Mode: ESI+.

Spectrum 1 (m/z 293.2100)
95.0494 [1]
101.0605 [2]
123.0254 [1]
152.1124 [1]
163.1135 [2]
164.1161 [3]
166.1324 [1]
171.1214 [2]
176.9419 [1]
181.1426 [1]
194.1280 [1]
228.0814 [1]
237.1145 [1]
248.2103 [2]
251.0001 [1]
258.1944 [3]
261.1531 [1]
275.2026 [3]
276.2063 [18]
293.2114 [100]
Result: Ranked ion formulas (unconfirmed): C13H29N2O5+ (36% of fragment height). The first would be C13H28N2O5 as [M+H]+. If C13H29N2O5+: peaks explained: 163.1135 C11H15O+, 101.0605 C5H9O2+. Retention 1.8 min.

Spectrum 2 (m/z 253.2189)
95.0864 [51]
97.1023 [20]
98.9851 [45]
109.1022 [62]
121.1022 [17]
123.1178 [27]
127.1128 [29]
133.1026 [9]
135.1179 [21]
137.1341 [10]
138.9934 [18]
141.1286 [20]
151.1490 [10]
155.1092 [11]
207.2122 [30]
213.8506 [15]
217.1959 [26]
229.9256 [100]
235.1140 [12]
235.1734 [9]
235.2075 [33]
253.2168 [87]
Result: Best ion formula, uncertain: C16H29O2+. Estimated probability 0.56. Retention 3.1 min.
Peaks:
m/z 95.0864 C7H11+ loss of C9H18O2
m/z 97.1023 C7H13+ loss of C9H16O2
m/z 109.1022 C8H13+ loss of C8H16O2
m/z 121.1022 C9H13+ loss of C7H16O2
m/z 123.1178 C9H15+ loss of C7H14O2
m/z 127.1128 C8H15O+ loss of C8H14O
m/z 133.1026 C10H13+ loss of C6H16O2
m/z 135.1179 C10H15+ loss of C6H14O2
m/z 137.1341 C10H17+ loss of C6H12O2
m/z 141.1286 C9H17O+ loss of C7H12O
m/z 151.1490 C11H19+ loss of C5H10O2
m/z 207.2122 C15H27+ loss of CH2O2
m/z 217.1959 C16H25+ loss of 2 H2O
m/z 235.2075 C16H27O+ loss of H2O
m/z 253.2168 C16H29O2+ precursor

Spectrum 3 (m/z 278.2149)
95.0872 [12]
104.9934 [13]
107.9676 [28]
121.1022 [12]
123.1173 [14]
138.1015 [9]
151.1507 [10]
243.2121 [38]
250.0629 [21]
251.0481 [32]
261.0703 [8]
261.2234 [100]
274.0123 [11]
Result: Not annotated. Retention 0.0 min.

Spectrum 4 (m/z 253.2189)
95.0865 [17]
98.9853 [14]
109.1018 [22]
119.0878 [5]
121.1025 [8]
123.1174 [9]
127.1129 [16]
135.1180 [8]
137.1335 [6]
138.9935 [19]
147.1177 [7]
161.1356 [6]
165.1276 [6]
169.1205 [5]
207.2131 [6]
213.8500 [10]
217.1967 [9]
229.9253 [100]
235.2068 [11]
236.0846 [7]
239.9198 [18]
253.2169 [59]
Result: By mass alone: 137.1335 C10H17+, 135.1180 C10H15+, 127.1129 C8H15O+, 121.1025 C9H13+, 95.0865 C7H11+. Retention 1.7 min.

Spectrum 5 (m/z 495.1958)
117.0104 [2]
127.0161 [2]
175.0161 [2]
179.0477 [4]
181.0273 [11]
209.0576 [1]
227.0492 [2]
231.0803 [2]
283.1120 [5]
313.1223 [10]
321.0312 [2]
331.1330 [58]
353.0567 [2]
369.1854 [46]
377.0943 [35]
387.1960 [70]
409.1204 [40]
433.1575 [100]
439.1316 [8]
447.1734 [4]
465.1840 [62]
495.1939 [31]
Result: Ranked ion formulas (unconfirmed): C21H37O9P2+ (98% of fragment height). The first would be C21H36O9P2 as [M+H]+. If C21H37O9P2+: fragment formulas: 465.1840 C20H35O8P2+, 447.1734 C20H33O7P2+, 439.1316 C17H29O9P2+, 433.1575 C19H31O7P2+, 409.1204 C16H27O8P2+, 387.1960 C19H32O6P+, 377.0943 C15H23O7P2+, 369.1854 C19H30O5P+, 331.1330 C15H24O6P+, 313.1223 C15H22O5P+, 283.1120 C14H20O4P+, 181.0273 C5H10O5P+. Mass differences fit CH2O to 465.1840. Retention 3.3 min.

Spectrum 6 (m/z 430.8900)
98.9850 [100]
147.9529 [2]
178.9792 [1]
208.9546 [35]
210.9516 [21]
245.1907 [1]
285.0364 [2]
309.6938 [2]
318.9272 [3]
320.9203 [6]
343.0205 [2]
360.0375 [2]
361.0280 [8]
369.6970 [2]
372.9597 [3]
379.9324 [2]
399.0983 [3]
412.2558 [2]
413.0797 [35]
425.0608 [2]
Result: Reads as inorganic or metal-containing ion. Estimated probability 0.80. Retention 2.5 min.

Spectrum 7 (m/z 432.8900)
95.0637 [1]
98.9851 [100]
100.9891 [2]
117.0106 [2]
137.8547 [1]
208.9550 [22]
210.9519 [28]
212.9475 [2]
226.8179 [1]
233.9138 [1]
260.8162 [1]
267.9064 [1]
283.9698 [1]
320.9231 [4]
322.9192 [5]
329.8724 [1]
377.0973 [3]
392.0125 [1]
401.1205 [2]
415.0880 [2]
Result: Reads as inorganic or metal-containing ion. Estimated probability 0.80. Retention 2.6 min.

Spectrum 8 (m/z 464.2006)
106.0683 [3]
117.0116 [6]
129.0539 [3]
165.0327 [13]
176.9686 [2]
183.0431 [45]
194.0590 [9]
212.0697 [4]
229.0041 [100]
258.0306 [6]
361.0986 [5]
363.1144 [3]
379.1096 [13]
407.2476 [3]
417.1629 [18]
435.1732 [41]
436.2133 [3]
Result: Not annotated. Retention 2.4 min.

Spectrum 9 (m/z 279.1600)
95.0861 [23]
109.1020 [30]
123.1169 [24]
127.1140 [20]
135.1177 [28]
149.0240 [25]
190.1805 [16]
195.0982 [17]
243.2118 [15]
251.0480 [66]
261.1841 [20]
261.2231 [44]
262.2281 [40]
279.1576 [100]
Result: By mass alone: 135.1177 C10H15+, 109.1020 C8H13+, 95.0861 C7H11+. Retention 1.1 min.

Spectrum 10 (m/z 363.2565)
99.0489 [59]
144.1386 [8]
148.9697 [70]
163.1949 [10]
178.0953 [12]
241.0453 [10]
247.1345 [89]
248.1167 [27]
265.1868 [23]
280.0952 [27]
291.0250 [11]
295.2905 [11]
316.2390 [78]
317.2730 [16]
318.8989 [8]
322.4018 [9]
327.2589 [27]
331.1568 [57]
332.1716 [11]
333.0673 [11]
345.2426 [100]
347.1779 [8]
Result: Best ion formula, uncertain: C22H35O4+. Some main peaks are unassigned, so the spectrum may be mixed. Retention 1.3 min.

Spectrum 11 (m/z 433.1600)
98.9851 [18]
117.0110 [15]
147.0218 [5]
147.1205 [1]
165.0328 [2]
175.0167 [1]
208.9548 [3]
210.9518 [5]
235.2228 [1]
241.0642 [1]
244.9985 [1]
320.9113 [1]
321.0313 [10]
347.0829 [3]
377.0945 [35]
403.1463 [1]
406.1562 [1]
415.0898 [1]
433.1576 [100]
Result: Best ion formula, uncertain: C19H31O7P2+. Estimated probability 0.53. Retention 3.7 min.
Peaks:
m/z 98.9851 H4O4P+
m/z 147.0218 C5H8O3P+
m/z 165.0328 C5H10O4P+
m/z 321.0313 C11H15O7P2+ loss of C8H16
m/z 347.0829 C14H21O6P2+ loss of C5H10O
m/z 377.0945 C15H23O7P2+ loss of C4H8
m/z 433.1576 C19H31O7P2+ precursor
Ranked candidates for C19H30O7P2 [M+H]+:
CC(C)(C)c1ccc(OP2(=O)OCC3(COP(=O)(O)C3)CO2)c(C(C)(C)C)c1 (in silico), p=13%
something else, p=87%

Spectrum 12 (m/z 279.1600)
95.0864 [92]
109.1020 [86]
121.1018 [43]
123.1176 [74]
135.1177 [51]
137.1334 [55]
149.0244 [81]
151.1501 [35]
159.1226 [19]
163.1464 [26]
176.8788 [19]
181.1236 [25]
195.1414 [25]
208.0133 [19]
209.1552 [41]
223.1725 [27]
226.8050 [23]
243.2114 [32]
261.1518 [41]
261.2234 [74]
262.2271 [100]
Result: Ion formula C16H23O4+; adduct and structure open. Likely class: Benzene and substituted derivatives. Estimated probability 1.00. Retention 3.3 min.
Peaks:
m/z 95.0864 C7H11+ loss of C9H12O4
m/z 109.1020 C8H13+ loss of C8H10O4
m/z 121.1018 C9H13+ loss of C7H10O4
m/z 123.1176 C9H15+ loss of C7H8O4
m/z 135.1177 C10H15+ loss of C6H8O4
m/z 137.1334 C10H17+ loss of C6H6O4
m/z 149.0244 C8H5O3+ loss of C8H18O
m/z 151.1501 C11H19+ loss of C5H4O4
m/z 181.1236 C11H17O2+ loss of C5H6O2
m/z 209.1552 C13H21O2+ loss of C3H2O2

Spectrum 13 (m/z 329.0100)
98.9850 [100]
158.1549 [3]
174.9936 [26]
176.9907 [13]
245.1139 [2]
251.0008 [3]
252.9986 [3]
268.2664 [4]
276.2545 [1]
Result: Reads as inorganic or metal-containing ion. A better scan would help confirm this. Estimated probability 0.72. Retention 1.7 min.

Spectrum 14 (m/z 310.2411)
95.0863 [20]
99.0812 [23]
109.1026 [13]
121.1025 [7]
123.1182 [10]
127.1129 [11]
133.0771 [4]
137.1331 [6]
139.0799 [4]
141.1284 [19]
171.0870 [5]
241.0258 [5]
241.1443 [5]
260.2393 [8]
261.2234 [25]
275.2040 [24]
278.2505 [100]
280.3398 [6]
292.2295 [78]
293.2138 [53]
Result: Ion formula C18H32NO3+; adduct and structure open. Estimated probability 0.98. Retention 3.7 min.
Peaks:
m/z 95.0863 C7H11+
m/z 99.0812 C6H11O+
m/z 109.1026 C8H13+
m/z 121.1025 C9H13+ loss of C9H19NO3
m/z 123.1182 C9H15+ loss of C9H17NO3
m/z 127.1129 C8H15O+ loss of C10H17NO2
m/z 137.1331 C10H17+ loss of C8H15NO3
m/z 141.1284 C9H17O+ loss of C9H15NO2
m/z 292.2295 C18H30NO2+ loss of H2O
m/z 293.2138 C18H29O3+ loss of NH3

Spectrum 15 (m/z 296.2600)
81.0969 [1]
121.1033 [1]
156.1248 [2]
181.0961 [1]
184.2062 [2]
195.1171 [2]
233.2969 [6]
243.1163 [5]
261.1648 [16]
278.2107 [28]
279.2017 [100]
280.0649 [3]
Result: Best ion formula, uncertain: C18H34NO2+. A better scan would help confirm this. Some main peaks are unassigned, so the spectrum may be mixed. Retention 0.9 min.

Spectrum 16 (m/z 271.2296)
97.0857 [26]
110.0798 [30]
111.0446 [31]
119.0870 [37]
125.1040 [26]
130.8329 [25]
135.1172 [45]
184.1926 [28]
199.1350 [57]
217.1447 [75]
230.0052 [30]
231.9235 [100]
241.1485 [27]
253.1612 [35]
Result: No annotation. Retention 1.4 min.

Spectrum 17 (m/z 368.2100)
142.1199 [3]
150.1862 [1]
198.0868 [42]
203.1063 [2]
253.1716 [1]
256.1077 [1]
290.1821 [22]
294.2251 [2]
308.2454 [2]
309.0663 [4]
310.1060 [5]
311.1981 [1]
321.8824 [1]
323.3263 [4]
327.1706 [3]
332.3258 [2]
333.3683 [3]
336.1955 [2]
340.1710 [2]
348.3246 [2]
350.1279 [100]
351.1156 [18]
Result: Ion formula C19H30NO6+; adduct and structure open. A better scan would help confirm this. Some main peaks are unassigned, so the spectrum may be mixed. Retention 2.6 min.

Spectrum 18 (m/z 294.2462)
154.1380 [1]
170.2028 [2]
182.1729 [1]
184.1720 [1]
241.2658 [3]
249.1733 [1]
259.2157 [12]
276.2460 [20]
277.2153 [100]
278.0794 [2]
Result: Ion formula C18H32NO2+; adduct and structure open. A better scan would help confirm this. Retention 1.1 min.

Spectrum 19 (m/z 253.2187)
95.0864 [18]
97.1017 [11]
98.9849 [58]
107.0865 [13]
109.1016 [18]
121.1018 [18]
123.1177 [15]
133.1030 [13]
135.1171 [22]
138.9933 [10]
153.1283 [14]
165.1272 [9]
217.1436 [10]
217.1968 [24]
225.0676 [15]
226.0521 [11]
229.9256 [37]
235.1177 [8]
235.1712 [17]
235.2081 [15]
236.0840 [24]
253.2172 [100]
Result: Ion formula C16H29O2+; adduct and structure open. A better scan would help confirm this. Retention 0.6 min.

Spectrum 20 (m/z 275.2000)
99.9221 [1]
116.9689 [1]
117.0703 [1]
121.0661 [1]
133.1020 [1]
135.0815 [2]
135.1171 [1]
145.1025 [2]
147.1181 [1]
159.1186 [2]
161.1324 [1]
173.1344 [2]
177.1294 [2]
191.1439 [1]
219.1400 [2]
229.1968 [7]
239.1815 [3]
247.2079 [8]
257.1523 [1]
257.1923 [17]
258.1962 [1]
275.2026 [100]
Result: Best ion formula, uncertain: C18H27O2+. Estimated probability 0.80. Retention 1.0 min.
Peaks:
m/z 117.0703 C9H9+ loss of C9H18O2
m/z 121.0661 C8H9O+ loss of C10H18O
m/z 133.1020 C10H13+ loss of C8H14O2
m/z 135.0815 C9H11O+ loss of C9H16O
m/z 135.1171 C10H15+ loss of C8H12O2
m/z 145.1025 C11H13+ loss of C7H14O2
m/z 147.1181 C11H15+ loss of C7H12O2
m/z 159.1186 C12H15+ loss of C6H12O2
m/z 173.1344 C13H17+ loss of C5H10O2
m/z 177.1294 C12H17O+ loss of C6H10O
m/z 191.1439 C13H19O+ loss of C5H8O
m/z 219.1400 C14H19O2+ loss of C4H8
m/z 229.1968 C17H25+ loss of CH2O2
m/z 239.1815 C18H23+ loss of 2 H2O
m/z 247.2079 C17H27O+ loss of CO
m/z 257.1923 C18H25O+ loss of H2O
m/z 275.2026 C18H27O2+ precursor
Ranked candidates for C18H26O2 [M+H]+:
Nandrolone, CC12CCC3C4CCC(=O)C=C4CCC3C1CCC2O, p=10%
CC12CCC3C4=CC(=O)CCC4CCC3C1CCC2O, p=7%
something else, p=83%

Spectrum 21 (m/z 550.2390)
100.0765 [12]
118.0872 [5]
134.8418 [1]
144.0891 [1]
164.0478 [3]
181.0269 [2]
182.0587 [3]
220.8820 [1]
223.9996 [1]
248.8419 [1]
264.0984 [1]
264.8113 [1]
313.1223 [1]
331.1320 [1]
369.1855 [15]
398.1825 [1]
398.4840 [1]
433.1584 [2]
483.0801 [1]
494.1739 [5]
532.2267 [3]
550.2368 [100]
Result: Ranked ion formulas (unconfirmed): C33H32N3O5+ (75% of fragment height). The first would be C33H31N3O5 as [M+H]+. If C33H32N3O5+: fragment formulas: 532.2267 C33H30N3O4+, 494.1739 C29H24N3O5+, 433.1584 C28H21N2O3+, 331.1320 C17H19N2O5+, 118.0872 C5H12NO2+, 100.0765 C5H10NO+. Mass differences fit H2O to 532.2267. Retention 1.9 min.

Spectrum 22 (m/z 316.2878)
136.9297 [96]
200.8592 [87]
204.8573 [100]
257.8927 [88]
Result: Best ion formula, uncertain: C18H38NO3+. Retention 0.4 min.

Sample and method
Species: Mus musculus
Instrument: LTQ Orbitrap Velos
Preparation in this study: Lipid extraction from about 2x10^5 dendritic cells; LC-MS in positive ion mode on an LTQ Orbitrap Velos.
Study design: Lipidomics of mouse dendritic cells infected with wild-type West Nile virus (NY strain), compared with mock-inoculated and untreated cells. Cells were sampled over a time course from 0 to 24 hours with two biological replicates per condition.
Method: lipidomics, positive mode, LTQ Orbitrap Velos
Treatment: mock inoculum
Material: dendritic cells
Time: 4 h
Dataset: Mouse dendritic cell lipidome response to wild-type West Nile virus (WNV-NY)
